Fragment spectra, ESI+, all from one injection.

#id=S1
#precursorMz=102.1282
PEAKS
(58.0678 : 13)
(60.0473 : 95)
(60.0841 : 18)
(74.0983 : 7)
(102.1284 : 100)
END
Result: Ion formula probably C6H16N+. RT 185 s.

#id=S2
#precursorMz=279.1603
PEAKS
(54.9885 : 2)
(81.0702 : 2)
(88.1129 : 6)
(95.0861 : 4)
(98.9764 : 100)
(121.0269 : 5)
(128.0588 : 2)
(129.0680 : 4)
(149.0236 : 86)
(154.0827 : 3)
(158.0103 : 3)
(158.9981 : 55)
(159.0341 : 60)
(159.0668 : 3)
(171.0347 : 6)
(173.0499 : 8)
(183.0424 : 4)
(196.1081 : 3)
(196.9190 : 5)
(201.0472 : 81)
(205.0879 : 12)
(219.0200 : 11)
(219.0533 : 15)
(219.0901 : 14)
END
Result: Reads as calcium adduct ion (CaC10H27N2O4+). RT 198 s.

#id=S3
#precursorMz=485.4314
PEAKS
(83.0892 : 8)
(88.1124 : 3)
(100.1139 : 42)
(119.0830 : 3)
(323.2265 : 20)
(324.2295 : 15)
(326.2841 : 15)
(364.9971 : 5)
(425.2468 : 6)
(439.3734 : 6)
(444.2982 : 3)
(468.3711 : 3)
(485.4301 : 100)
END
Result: Ion formula probably C28H57N2O4+. A better scan would help confirm this. RT 198 s.

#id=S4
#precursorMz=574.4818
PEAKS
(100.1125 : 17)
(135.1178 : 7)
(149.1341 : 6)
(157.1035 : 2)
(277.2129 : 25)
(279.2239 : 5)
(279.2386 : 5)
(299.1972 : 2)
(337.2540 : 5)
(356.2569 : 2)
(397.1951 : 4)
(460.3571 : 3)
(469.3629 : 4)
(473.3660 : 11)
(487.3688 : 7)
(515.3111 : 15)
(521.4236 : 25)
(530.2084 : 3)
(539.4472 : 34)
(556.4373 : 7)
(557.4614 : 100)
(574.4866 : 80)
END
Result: The ion is C36H64NO4+. A better scan would help confirm this. RT 202 s.

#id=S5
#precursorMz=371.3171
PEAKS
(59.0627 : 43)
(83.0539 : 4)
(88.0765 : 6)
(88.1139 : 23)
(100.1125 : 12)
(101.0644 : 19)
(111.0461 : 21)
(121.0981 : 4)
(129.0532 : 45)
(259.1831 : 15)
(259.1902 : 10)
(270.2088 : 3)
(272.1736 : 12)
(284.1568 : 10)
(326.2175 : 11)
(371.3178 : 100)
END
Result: Fragments with one fitting formula: 100.1125 C6H14N+, 88.0765 C4H10NO+. No formula scored well. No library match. RT 203 s.

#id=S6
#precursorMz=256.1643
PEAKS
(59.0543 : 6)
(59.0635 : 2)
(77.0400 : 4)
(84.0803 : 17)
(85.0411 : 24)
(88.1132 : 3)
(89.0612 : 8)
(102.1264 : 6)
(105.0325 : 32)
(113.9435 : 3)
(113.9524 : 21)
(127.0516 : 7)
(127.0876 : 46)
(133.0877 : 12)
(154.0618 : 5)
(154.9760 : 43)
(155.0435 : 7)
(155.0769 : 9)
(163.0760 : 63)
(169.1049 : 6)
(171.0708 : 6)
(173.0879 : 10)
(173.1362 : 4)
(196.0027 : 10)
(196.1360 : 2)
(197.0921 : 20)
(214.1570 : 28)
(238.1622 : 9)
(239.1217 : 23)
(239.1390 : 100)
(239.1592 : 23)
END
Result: Precursor loses NH3 to 239.1390, C3H9N to 197.0921. Formula candidates: C12H22N3O3+ (score 0.95, explains 47%). If right, neutral C12H21N3O3, [M+H]+. Assuming C12H22N3O3+: fragment formulas: 239.1390 C12H19N2O3+, 197.0921 C9H13N2O3+, 163.0760 C10H11O2+, 154.0618 C6H8N3O2+, 127.0876 C6H11N2O+, 84.0803 C5H10N+. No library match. RT 208 s.

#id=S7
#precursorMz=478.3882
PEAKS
(88.0762 : 20) <C4H10NO+>
(88.1132 : 89) <C5H14N+>
(391.2838 : 3)
(478.3868 : 100) <precursor>
END
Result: Ion formula probably C29H52NO4+. Likely class: Steroids and steroid derivatives. A better scan would help confirm this. RT 222 s.

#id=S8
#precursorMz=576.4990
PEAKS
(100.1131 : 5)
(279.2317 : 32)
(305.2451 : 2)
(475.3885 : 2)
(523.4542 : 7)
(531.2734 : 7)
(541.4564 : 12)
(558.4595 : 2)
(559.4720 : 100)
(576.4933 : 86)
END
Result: Formula candidates: C36H66NO4+ (score 0.57, explains 46%). If right, neutral C36H62O4, [M+NH4]+. Assuming C36H66NO4+: peaks explained: 559.4720 C36H63O4+, 523.4542 C36H59O2+, 279.2317 C18H31O2+. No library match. RT 225 s.

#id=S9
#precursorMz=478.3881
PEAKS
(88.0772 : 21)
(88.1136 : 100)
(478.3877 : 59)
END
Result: Ion formula probably C29H52NO4+. A better scan would help confirm this. RT 243 s.

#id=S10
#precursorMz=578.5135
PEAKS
(245.2261 : 2)
(263.2346 : 3)
(279.2346 : 4)
(419.3529 : 2)
(419.3827 : 2)
(449.3641 : 4)
(465.0402 : 3)
(481.0701 : 3)
(525.4659 : 8) <C36H61O2+ loss of 2 H2O + NH3>
(543.4738 : 17)
(561.4862 : 100) <C36H65O4+ loss of NH3>
(578.5095 : 45) <precursor>
END
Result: Ion C36H68NO4+, likely [M+NH4]+ of C36H64O4; structure open. Likely class: Fatty Acyls. A better scan would help confirm this. RT 274 s.

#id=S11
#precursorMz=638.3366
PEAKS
(223.0511 : 3)
(271.2047 : 2)
(279.1141 : 3)
(335.1762 : 4)
(453.1224 : 5) <C21H27O7P2+>
(509.1847 : 19) <C25H35O7P2+>
(565.2457 : 14) <C29H43O7P2+ loss of C4H11N>
(621.3083 : 100) <C33H51O7P2+ loss of NH3>
(638.3358 : 19) <precursor>
END
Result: Ion formula probably C33H54NO7P2+. RT 274 s.
Structure candidates for C33H50O7P2 [M+NH4]+, most likely first: CC(C)(C)c1ccc(OP2OCC3(CO2)COP(=O)(Oc2ccc(C(C)(C)C)cc2C(C)(C)C)OC3)c(C(C)(C)C)c1 (39%) | none of these (61%)

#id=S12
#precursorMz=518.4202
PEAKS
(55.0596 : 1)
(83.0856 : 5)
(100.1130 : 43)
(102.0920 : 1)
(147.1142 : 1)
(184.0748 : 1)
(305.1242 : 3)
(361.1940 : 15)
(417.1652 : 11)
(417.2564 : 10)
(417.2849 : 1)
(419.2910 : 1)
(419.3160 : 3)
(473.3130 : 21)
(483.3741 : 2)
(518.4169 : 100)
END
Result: Fragments with one fitting formula: 100.1130 C6H14N+, 83.0856 C6H11+. No formula scored well. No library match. RT 276 s.

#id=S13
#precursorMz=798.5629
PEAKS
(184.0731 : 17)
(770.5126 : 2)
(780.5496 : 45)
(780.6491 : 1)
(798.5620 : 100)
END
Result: Ion formula probably C44H81NO9P+. A better scan would help confirm this. RT 282 s.

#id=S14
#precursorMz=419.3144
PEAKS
(57.0729 : 5)
(71.0882 : 15)
(85.1035 : 10)
(127.1479 : 13) <C9H19+>
(149.0230 : 82) <C8H5O3+>
(153.0541 : 3)
(167.0321 : 3)
(275.1651 : 21) <C17H23O3+>
(293.1748 : 11) <C17H25O4+>
(419.3179 : 100) <precursor>
END
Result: Likely Diisononyl phthalate, CC(C)CCCCCCOC(=O)c1ccccc1C(=O)OCCCCCCC(C)C or a close isomer (C26H42O4, [M+H]+). Likely class: Benzene and substituted derivatives. RT 291 s.
Structure candidates for C26H42O4 [M+H]+, most likely first: Diisononyl phthalate, CC(C)CCCCCCOC(=O)c1ccccc1C(=O)OCCCCCCC(C)C (76%) | Bis(3,5,5-trimethylhexyl) phthalate, CC(CCOC(=O)c1ccccc1C(=O)OCCC(C)CC(C)(C)C)CC(C)(C)C (8%) | none of these (16%)

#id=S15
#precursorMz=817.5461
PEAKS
(163.1115 : 5) <C11H15O+>
(179.1051 : 1)
(184.0737 : 3)
(219.1743 : 10) <C15H23O+>
(364.1889 : 2)
(444.2191 : 3) <C28H30NO4+>
(470.2290 : 6) <C25H32N3O6+>
(475.2478 : 2) <C30H35O5+>
(503.2937 : 7) <C31H39N2O4+>
(526.2870 : 3)
(576.2672 : 15)
(582.3441 : 2) <C34H48NO7+>
(632.3358 : 22) <C36H46N3O7+>
(638.4401 : 1)
(688.3943 : 50) <C40H54N3O7+>
(697.5290 : 2)
(713.4861 : 11)
(724.4848 : 1)
(744.4552 : 18) <C44H62N3O7+ loss of C4H11N>
(757.5289 : 5) <C46H69N4O5+ loss of C2H4O2>
(759.5610 : 4)
(759.5914 : 1)
(799.5612 : 2)
(800.5215 : 5) <C48H70N3O7+ loss of NH3>
(817.5500 : 100) <precursor>
END
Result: Ion formula probably C48H73N4O7+. A better scan would help confirm this. RT 302 s.

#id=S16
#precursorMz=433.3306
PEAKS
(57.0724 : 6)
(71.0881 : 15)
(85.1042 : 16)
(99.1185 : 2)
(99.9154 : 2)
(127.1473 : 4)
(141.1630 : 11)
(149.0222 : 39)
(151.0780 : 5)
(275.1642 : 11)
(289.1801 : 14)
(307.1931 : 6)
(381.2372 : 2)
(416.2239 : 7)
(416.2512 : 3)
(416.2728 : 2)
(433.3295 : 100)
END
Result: The ion is C27H45O4+. A better scan would help confirm this. RT 311 s.

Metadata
Sample origin: Homo sapiens
Method: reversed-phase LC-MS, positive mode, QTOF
Clinical group: healthy control
Treatment: peak exercise
Material: plasma
Title: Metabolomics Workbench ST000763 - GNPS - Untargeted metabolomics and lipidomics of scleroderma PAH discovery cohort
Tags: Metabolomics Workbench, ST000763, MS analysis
